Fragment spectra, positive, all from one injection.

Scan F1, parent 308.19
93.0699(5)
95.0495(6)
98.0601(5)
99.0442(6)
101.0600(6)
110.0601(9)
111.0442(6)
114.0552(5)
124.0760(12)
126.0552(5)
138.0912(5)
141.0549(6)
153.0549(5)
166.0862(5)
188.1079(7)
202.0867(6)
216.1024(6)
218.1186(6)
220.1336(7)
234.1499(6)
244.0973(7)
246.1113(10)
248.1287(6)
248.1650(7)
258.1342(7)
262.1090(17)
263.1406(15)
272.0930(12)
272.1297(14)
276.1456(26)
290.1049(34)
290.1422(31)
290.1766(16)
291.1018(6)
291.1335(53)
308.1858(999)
Fragments with one fitting formula: 101.0600 C5H9O2+, 99.0442 C5H7O2+, 98.0601 C5H8NO+, 95.0495 C6H7O+, 93.0699 C7H9+. Formula: undetermined. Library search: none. Observed at 2.7 min.

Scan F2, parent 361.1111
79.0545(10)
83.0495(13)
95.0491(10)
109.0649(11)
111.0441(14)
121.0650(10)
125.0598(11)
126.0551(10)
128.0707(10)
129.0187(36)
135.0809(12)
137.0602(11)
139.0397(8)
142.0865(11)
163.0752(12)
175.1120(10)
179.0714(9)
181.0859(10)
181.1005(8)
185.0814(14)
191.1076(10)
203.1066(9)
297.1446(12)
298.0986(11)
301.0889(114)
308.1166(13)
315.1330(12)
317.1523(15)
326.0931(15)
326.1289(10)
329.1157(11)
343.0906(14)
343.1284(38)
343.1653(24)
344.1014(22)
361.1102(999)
Fragments with one fitting formula: 142.0865 C7H12NO2+, 139.0397 C7H7O3+, 137.0602 C8H9O2+, 135.0809 C9H11O+, 129.0187 C5H5O4+, 128.0707 C6H10NO2+, 126.0551 C6H8NO2+, 125.0598 C7H9O2+, 121.0650 C8H9O+, 111.0441 C6H7O2+, 109.0649 C7H9O+, 95.0491 C6H7O+, 83.0495 C5H7O+, 79.0545 C6H7+. Formula: undetermined. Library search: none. Observed at 2.8 min.

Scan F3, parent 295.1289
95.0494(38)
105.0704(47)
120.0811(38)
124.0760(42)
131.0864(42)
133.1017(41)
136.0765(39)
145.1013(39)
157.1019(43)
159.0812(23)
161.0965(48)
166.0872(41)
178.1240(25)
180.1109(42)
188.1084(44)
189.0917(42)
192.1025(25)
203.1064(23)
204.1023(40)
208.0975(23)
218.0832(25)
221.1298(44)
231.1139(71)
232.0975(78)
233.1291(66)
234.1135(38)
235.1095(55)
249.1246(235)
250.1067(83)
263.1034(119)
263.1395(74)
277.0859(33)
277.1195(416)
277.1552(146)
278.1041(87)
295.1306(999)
Fragments with one fitting formula: 157.1019 C12H13+, 145.1013 C11H13+, 133.1017 C10H13+, 124.0760 C7H10NO+, 120.0811 C8H10N+, 105.0704 C8H9+, 95.0494 C6H7O+. Formula: undetermined. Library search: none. Observed at 2.7 min.

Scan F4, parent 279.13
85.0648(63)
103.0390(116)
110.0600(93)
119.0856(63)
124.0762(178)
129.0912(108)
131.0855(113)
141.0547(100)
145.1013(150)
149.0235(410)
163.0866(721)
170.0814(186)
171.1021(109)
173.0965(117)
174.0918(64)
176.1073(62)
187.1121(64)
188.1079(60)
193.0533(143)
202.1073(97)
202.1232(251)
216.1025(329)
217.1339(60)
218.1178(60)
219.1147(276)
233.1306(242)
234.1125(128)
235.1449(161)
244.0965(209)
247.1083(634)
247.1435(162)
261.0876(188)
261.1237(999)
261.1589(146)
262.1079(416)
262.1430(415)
Fragments with one fitting formula: 170.0814 C8H12NO3+, 141.0547 C7H9O3+, 129.0912 C7H13O2+, 119.0856 C9H11+, 110.0600 C6H8NO+, 103.0390 C4H7O3+, 85.0648 C5H9O+. Formula: undetermined. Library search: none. Observed at 2.7 min.

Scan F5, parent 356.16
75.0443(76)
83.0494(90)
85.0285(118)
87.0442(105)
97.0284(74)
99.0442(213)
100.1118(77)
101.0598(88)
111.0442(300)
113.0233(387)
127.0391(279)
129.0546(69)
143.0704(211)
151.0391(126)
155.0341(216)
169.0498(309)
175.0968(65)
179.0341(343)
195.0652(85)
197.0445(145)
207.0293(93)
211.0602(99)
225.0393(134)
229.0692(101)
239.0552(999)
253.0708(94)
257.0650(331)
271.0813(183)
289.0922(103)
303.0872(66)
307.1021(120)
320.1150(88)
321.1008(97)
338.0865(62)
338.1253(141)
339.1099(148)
Fragments with one fitting formula: 169.0498 C8H9O4+, 155.0341 C7H7O4+, 143.0704 C7H11O3+, 129.0546 C6H9O3+, 127.0391 C6H7O3+, 113.0233 C5H5O3+, 111.0442 C6H7O2+, 101.0598 C5H9O2+, 100.1118 C6H14N+, 99.0442 C5H7O2+, 97.0284 C5H5O2+, 87.0442 C4H7O2+, 85.0285 C4H5O2+, 83.0494 C5H7O+, 75.0443 C3H7O2+. Formula: undetermined. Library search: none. Observed at 2.7 min.

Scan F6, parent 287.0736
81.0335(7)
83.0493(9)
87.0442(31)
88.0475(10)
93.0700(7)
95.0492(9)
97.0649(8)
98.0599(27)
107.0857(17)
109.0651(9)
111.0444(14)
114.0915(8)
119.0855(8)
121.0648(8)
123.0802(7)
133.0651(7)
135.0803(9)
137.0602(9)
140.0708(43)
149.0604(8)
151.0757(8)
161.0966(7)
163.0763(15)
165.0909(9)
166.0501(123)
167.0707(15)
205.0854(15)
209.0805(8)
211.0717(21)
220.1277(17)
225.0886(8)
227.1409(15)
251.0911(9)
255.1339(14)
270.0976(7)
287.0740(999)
Fragments with one fitting formula: 140.0708 C7H10NO2+, 137.0602 C8H9O2+, 135.0803 C9H11O+, 123.0802 C8H11O+, 121.0648 C8H9O+, 119.0855 C9H11+, 111.0444 C6H7O2+, 109.0651 C7H9O+, 107.0857 C8H11+, 98.0599 C5H8NO+, 97.0649 C6H9O+, 95.0492 C6H7O+, 93.0700 C7H9+, 87.0442 C4H7O2+, 83.0493 C5H7O+, 81.0335 C5H5O+. Formula: undetermined. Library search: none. Observed at 2.7 min.

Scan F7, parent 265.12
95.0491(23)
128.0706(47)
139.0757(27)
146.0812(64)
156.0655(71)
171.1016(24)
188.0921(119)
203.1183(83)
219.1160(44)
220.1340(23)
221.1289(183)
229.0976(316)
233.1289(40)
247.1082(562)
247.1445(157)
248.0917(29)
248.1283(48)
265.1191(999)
Fragments with one fitting formula: 156.0655 C7H10NO3+, 146.0812 C6H12NO3+, 128.0706 C6H10NO2+. Formula: undetermined. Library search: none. Observed at 2.8 min.

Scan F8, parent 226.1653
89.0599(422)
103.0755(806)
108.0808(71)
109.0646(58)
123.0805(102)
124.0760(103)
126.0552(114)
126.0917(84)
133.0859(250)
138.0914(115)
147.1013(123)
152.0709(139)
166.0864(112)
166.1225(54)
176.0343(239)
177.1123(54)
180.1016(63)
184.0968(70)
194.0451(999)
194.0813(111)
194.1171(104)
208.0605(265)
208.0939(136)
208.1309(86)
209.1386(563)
Formula: undetermined. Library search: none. Observed at 2.8 min.

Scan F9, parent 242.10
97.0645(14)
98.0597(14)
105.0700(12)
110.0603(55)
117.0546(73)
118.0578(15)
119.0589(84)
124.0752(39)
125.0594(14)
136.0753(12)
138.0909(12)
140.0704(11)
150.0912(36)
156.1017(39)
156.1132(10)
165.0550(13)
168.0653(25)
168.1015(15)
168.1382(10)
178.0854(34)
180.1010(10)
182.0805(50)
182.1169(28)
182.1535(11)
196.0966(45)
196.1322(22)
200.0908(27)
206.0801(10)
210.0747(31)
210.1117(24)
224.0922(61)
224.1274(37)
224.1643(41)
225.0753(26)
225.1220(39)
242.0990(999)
Fragments with one fitting formula: 156.1017 C8H14NO2+, 117.0546 C5H9O3+, 105.0700 C8H9+, 98.0597 C5H8NO+, 97.0645 C6H9O+. Formula: undetermined. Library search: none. Observed at 2.8 min.

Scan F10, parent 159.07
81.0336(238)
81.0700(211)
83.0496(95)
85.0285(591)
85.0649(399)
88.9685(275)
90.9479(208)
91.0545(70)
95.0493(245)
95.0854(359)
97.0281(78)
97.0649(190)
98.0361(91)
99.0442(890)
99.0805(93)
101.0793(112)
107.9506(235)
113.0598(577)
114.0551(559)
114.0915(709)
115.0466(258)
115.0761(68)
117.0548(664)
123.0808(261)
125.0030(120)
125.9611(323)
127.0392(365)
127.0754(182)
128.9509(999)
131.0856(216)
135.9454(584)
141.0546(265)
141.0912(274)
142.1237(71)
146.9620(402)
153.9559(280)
Reads as inorganic or metal-containing ion. A better scan would help confirm this. Observed at 2.7 min.

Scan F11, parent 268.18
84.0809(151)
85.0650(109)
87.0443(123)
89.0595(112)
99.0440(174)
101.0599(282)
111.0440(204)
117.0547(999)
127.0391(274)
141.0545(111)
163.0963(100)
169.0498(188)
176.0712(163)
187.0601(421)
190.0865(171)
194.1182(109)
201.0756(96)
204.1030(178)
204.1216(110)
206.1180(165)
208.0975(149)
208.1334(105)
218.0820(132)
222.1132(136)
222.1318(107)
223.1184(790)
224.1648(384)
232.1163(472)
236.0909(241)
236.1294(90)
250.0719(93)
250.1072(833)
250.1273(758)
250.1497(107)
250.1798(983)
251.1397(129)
Fragments with one fitting formula: 89.0595 C4H9O2+, 84.0809 C5H10N+. Often a marker: 84.0809 (lysine or pipecolate immonium); isomers are possible. Formula: undetermined. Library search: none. Observed at 2.8 min.

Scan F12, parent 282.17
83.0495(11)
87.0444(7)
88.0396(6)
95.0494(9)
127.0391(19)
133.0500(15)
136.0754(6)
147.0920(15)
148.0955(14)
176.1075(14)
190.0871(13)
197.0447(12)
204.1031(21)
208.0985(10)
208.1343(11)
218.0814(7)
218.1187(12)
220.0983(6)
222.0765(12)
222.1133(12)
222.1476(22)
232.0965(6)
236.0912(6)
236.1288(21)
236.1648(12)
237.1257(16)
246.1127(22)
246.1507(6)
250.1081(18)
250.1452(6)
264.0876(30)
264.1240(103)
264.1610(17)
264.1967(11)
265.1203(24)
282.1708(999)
Fragments with one fitting formula: 147.0920 C9H11N2+, 136.0754 C8H10NO+, 133.0500 C5H9O4+, 127.0391 C6H7O3+, 95.0494 C6H7O+, 88.0396 C3H6NO2+, 87.0444 C4H7O2+, 83.0495 C5H7O+. Formula: undetermined. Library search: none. Observed at 2.8 min.

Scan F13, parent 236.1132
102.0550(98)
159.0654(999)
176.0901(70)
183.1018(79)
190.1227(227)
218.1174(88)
Fragments with one fitting formula: 159.0654 C7H11O4+, 102.0550 C4H8NO2+. Formula: undetermined. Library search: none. Observed at 2.8 min.

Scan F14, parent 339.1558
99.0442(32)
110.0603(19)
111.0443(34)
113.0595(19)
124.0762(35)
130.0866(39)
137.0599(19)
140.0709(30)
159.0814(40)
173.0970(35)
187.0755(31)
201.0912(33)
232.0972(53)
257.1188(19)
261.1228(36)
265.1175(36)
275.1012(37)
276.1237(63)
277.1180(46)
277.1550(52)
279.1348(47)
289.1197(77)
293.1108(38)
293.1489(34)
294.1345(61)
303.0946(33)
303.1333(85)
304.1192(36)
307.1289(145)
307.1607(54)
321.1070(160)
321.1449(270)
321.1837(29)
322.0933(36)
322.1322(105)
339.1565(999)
Fragments with one fitting formula: 140.0709 C7H10NO2+, 137.0599 C8H9O2+, 130.0866 C6H12NO2+, 124.0762 C7H10NO+, 113.0595 C6H9O2+, 111.0443 C6H7O2+, 110.0603 C6H8NO+, 99.0442 C5H7O2+. Formula: undetermined. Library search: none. Observed at 2.7 min.

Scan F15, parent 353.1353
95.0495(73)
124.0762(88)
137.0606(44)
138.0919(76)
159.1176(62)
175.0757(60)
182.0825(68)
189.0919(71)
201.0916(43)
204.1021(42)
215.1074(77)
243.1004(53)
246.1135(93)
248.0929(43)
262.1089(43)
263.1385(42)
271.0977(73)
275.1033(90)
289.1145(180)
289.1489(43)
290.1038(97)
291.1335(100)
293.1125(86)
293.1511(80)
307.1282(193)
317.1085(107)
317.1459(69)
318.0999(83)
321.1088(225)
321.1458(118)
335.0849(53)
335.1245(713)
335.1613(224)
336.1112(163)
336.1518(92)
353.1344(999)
Fragments with one fitting formula: 159.1176 C12H15+, 138.0919 C8H12NO+, 124.0762 C7H10NO+, 95.0495 C6H7O+. Formula: undetermined. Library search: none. Observed at 2.7 min.

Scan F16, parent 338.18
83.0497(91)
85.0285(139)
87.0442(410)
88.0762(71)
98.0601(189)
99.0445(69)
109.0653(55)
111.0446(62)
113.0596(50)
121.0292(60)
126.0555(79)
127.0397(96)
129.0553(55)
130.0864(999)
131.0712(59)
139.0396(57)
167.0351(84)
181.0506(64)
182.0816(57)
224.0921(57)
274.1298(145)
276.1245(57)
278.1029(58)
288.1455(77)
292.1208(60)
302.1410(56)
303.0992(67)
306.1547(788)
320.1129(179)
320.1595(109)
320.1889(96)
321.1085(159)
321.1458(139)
Fragments with one fitting formula: 139.0396 C7H7O3+, 130.0864 C6H12NO2+, 129.0553 C6H9O3+, 126.0555 C6H8NO2+, 111.0446 C6H7O2+, 109.0653 C7H9O+, 99.0445 C5H7O2+, 98.0601 C5H8NO+, 88.0762 C4H10NO+, 87.0442 C4H7O2+, 85.0285 C4H5O2+, 83.0497 C5H7O+. Formula: undetermined. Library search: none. Observed at 2.7 min.

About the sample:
Source given for the study: environmental samples
Acquired on: Q Exactive
Sample: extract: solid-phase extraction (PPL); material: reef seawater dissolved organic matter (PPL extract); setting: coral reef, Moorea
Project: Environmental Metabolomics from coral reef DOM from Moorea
